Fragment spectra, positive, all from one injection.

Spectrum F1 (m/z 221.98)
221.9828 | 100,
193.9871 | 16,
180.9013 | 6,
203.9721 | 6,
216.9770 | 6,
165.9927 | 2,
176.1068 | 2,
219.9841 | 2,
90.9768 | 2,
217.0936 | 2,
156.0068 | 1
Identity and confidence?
Likely inorganic or metal-containing ion. Eluted at 0.6 min.

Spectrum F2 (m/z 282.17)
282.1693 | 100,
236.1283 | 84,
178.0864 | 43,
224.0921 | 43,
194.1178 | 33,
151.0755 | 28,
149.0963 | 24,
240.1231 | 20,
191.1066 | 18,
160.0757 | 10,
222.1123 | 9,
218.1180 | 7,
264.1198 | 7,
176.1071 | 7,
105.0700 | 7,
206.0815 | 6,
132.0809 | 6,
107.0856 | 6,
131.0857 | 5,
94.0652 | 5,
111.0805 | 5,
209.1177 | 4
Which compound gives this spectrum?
By mass alone: 151.0755 C9H11O2+, 149.0963 C10H13O+, 132.0809 C9H10N+, 131.0857 C10H11+, 111.0805 C7H11O+, 107.0856 C8H11+, 105.0700 C8H9+, 94.0652 C6H8N+. No formula scored well. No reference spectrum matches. Eluted at 0.7 min.

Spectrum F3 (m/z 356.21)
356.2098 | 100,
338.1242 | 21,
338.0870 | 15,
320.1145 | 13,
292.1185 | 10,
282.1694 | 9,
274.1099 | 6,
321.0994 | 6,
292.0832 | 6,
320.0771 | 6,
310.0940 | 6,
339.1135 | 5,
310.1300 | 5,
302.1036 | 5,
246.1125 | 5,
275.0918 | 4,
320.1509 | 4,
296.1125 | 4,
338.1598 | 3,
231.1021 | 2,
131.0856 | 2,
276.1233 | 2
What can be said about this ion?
By mass alone: 131.0856 C10H11+. No formula scored well. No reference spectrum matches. Eluted at 2.5 min.

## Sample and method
Source given for the study: environmental samples
Acquired on: Q Exactive
Method: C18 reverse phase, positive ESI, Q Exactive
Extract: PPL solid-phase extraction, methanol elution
Latitude and longitude as deposited: 34.85 N, 121.53 W
Material: seawater dissolved organic matter
Project: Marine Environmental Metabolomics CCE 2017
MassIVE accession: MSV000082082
